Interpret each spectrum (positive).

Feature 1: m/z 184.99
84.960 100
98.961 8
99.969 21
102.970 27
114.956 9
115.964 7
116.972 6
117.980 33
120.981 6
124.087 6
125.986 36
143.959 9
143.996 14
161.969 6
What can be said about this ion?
Likely inorganic or metal-containing ion. Confidence 0.80. It comes off at 4164 s.

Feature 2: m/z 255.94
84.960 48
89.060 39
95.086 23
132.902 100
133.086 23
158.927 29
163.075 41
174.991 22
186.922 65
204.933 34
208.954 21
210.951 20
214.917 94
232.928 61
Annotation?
Formula: undetermined. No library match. It comes off at 4164 s.

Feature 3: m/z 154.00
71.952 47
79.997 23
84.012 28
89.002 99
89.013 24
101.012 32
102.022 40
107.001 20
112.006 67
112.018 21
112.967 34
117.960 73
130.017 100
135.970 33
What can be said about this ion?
Formula: undetermined. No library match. It comes off at 4165 s.

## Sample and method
Organism or sample type: Aspergillus wentii
Instrument: Q Exactive
Title: FAC-MS A terreus
